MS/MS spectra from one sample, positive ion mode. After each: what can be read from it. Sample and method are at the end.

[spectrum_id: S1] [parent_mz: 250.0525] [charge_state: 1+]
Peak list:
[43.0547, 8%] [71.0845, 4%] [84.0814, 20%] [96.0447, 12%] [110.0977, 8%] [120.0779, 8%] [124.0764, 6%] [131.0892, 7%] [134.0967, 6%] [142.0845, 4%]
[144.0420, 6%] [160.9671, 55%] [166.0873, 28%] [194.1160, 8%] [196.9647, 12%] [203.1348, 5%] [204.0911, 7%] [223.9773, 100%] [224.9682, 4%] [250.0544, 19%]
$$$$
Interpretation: Reads as inorganic or metal-containing ion. A better scan would help confirm this. (p = 0.78). Elutes at 19.2 min.

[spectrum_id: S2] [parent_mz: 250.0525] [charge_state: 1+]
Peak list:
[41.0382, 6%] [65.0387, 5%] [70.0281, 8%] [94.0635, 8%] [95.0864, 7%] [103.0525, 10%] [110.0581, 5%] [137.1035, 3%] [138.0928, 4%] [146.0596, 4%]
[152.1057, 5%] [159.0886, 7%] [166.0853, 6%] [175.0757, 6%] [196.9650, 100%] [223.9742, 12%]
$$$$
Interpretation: Composition C7H17KNO4S+; not identified further. Another ion of the same compound would help confirm this. Much of the strong signal is not assigned to this ion. Elutes at 19.2 min.

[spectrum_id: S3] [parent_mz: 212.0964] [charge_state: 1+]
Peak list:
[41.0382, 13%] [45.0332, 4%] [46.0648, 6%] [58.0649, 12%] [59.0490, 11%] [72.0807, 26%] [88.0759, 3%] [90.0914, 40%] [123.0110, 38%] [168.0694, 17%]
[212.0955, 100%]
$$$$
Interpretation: Composition C7H18NO4S+; not identified further. Class: Organic sulfonic acids and derivatives. (p = 1.00). Elutes at 19.3 min.
Possible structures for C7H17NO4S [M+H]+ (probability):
  C[N+](C)(CCO)CCCS(=O)(=O)[O-] (0.30)
  something else (0.70)
Peak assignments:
  41.0382 = C3H5+
  45.0332 = C2H5O+
  46.0648 = C2H8N+
  58.0649 = C3H8N+
  59.0490 = C3H7O+
  72.0807 = C4H10N+
  88.0759 = C4H10NO+
  90.0914 = C4H12NO+
  123.0110 = C3H7O3S+ (C4H11NO lost)
  168.0694 = C5H14NO3S+ (C2H4O lost)
  212.0955 = C7H18NO4S+ precursor

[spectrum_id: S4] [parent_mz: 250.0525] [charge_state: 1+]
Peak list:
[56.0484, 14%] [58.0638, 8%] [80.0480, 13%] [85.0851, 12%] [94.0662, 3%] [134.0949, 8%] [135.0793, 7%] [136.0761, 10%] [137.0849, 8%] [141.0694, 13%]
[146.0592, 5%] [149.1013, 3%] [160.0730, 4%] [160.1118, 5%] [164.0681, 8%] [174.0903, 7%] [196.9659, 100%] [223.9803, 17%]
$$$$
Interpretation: Reads as inorganic or metal-containing ion. A better scan would help confirm this. (p = 0.78). Elutes at 19.4 min.

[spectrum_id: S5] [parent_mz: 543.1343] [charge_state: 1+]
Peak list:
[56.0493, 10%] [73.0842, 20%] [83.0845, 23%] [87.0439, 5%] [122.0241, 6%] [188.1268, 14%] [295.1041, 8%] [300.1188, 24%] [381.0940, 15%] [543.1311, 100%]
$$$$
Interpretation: Low-mass fragments fit 87.0439 C4H7O2+, 56.0493 C3H6N+. Elutes at 19.6 min.

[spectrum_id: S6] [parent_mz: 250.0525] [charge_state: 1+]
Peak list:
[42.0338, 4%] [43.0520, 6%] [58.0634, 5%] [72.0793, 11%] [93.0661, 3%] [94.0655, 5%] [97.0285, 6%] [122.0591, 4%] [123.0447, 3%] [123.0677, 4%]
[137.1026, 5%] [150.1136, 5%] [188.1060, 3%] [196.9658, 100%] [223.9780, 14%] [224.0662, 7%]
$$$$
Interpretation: Reads as inorganic or metal-containing ion. A better scan would help confirm this. (p = 0.78). Elutes at 19.8 min.

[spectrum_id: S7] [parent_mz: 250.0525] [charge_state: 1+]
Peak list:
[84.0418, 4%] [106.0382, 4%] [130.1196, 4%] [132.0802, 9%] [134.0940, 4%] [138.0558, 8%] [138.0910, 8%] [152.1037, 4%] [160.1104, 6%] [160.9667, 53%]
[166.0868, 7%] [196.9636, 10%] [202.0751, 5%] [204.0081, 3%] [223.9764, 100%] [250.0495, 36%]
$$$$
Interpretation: Reads as inorganic or metal-containing ion. A better scan would help confirm this. (p = 0.78). Elutes at 19.8 min.

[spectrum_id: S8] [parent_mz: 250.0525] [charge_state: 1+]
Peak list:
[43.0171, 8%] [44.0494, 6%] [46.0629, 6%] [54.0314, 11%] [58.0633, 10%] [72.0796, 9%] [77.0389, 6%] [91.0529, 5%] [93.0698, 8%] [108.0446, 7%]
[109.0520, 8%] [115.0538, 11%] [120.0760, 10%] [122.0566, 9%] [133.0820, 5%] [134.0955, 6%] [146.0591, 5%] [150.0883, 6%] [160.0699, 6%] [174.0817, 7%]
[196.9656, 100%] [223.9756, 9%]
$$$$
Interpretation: Composition C7H17KNO4S+; not identified further. Another ion of the same compound would help confirm this. Much of the strong signal is not assigned to this ion. Elutes at 19.8 min.

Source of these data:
Species: Mus musculus
Acquired on: Agilent 6545 series quadrupole
Mouse group: C
Time: day 7
Strain: C57BL/6
Material: feces
Dataset: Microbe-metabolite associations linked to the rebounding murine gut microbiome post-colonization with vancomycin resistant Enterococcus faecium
